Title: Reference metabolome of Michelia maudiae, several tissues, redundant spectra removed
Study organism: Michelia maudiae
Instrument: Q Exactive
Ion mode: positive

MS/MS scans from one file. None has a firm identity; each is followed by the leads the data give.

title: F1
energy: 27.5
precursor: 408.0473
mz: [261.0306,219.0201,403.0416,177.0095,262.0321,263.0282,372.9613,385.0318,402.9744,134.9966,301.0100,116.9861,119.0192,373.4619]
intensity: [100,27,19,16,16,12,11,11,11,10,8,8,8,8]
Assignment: Likely metal adduct ion. Estimated probability 0.54.

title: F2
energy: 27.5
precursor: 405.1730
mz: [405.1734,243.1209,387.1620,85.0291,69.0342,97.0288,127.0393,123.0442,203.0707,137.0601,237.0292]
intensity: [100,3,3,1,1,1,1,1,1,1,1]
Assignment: Precursor loses H2O to 387.1620, C6H10O5 to 243.1209. Ion formula probably C16H30NaO10+. Estimated probability 0.82.

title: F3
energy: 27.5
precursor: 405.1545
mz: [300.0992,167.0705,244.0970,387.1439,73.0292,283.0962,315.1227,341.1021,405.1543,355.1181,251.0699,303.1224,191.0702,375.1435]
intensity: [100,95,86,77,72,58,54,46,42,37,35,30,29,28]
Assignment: Precursor loses H2O to 387.1439, CH2O to 375.1435. Likely formula C21H24O8 ([M+H]+, ion C21H25O8+). Estimated probability 0.82.
Candidates, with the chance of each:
- Nitidanin, COc1cc(C2Oc3cc(C=CCO)cc(OC)c3OC2CO)cc(OC)c1O as [M+H]+ 0.17
- COc1cc(C2Oc3c(OC)cc(C(O)C(O)CO)cc3C2CO)cc(OC)c1O as [M+H-H2O]+ (in silico) 0.06
- something else 0.77

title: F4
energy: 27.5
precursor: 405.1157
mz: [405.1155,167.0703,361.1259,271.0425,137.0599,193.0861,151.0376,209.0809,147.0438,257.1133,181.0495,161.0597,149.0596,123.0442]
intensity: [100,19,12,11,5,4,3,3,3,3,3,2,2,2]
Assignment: Precursor loses CO2 to 361.1259. Ion formula probably C18H22NaO9+. Estimated probability 0.80.
Candidates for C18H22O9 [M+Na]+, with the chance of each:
- 10-epi-Olguine, CC(=O)OC(C)C(C=CC1OC1C1OC(=O)C=CC1OC(C)=O)OC(C)=O 0.23
- C=CCc1ccc(OC2OC(COC(=O)CC(=O)O)C(O)C(O)C2O)cc1 (in silico) 0.04
- something else 0.73

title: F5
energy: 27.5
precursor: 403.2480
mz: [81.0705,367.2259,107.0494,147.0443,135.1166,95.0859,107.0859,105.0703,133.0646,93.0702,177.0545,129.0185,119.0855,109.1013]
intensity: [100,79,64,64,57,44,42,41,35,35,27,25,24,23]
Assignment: Fragment formulas: 147.0443 C9H7O2+, 135.1166 C10H15+, 107.0859 C8H11+, 107.0494 C7H7O+, 95.0859 C7H11+, 81.0705 C6H9+. Likely formula C24H34O5 ([M+H]+, ion C24H35O5+). Estimated probability 0.83.
Candidates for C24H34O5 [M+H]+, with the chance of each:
- CC(=CCOc1ccc(C=CC(=O)O)cc1)CCC=C(C)CCC(O)C(C)(C)O (in silico) 0.18
- something else 0.82

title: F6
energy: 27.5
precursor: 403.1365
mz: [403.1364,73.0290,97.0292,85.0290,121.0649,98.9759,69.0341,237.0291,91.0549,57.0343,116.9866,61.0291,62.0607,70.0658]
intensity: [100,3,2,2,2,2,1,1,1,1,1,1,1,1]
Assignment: Fragments with one fitting formula: 121.0649 C8H9O+, 91.0549 C7H7+, 85.0290 C4H5O2+, 73.0290 C3H5O2+, 69.0341 C4H5O+, 62.0607 C2H8NO+. Commonly read as 91.0549 (benzyl or tropylium), though other structures fit. No formula scored well. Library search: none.

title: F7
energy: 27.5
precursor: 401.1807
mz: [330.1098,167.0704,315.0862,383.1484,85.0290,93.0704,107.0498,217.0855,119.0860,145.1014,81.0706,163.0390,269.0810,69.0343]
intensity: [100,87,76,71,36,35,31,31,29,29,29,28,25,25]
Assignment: Ion formula probably C19H29O9+. Estimated probability 0.63.

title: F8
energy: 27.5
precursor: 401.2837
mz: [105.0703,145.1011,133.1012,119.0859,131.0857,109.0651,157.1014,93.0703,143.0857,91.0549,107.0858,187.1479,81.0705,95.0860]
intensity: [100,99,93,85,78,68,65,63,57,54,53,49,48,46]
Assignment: Tentative formulas, best first: C29H37O+ 0.90. Assuming C29H37O+: assigned ions: 145.1011 C11H13+, 133.1012 C10H13+, 131.0857 C10H11+, 119.0859 C9H11+, 109.0651 C7H9O+, 105.0703 C8H9+. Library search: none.

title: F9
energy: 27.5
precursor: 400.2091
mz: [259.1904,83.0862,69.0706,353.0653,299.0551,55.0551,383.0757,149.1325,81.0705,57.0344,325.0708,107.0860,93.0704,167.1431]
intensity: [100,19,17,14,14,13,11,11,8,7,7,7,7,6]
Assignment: Precursor loses C2H8NO4P to 259.1904. Fragments with one fitting formula: 167.1431 C11H19O+, 149.1325 C11H17+, 107.0860 C8H11+, 93.0704 C7H9+, 83.0862 C6H11+, 81.0705 C6H9+. No formula scored well. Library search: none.

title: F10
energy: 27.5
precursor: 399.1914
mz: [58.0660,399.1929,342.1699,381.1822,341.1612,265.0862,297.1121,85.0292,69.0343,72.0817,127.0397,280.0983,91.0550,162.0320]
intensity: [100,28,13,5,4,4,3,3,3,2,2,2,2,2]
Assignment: Fragments: 342.1699 C20H24NO4+, 58.0660 C3H8N+. Ion formula probably C22H27N2O5+. Estimated probability 0.76.

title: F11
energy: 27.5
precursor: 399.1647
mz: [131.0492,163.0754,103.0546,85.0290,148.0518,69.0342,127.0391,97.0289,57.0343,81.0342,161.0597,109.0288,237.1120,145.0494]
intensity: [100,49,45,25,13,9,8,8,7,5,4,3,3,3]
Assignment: Assigned ions: 163.0754 C10H11O2+, 131.0492 C9H7O+, 103.0546 C8H7+. Tentatively COc1cc(C=CCO)ccc1OC(CO)COC1OC(CO)C(O)C(O)C1O or a related isomer (C19H28O10, [M+H-H2O]+). Estimated probability 0.50.
Candidates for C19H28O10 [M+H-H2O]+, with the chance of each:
- COc1cc(C=CCO)ccc1OC(CO)COC1OC(CO)C(O)C(O)C1O 0.14
- COc1cc(C=CCOC(CO)COC2OC(CO)C(O)C(O)C2O)ccc1O 0.04
- something else 0.82

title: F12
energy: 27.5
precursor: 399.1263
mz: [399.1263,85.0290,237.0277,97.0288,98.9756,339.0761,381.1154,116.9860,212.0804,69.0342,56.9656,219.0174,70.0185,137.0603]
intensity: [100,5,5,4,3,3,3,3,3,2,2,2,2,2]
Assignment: Precursor loses H2O to 381.1154. Fragments with one fitting formula: 137.0603 C8H9O2+, 97.0288 C5H5O2+, 85.0290 C4H5O2+. No formula scored well. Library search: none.

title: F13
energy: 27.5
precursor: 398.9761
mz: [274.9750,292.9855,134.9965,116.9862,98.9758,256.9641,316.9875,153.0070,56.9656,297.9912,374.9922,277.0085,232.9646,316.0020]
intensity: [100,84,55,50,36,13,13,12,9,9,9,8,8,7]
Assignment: Likely inorganic or metal-containing ion. Estimated probability 0.80.

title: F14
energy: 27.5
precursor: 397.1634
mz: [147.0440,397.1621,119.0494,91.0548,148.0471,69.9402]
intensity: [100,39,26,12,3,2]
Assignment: Fragments with one fitting formula: 91.0548 C7H7+. Tentative formulas, best first: C23H25O6+ 0.32. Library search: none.

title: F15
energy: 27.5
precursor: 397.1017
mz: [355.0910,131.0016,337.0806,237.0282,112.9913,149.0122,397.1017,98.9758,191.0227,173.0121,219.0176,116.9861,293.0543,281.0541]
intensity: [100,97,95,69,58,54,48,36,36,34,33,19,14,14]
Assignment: Probably not a sample metabolite as such: calcium adduct ion, CaC13H25O11+. Estimated probability 0.87.
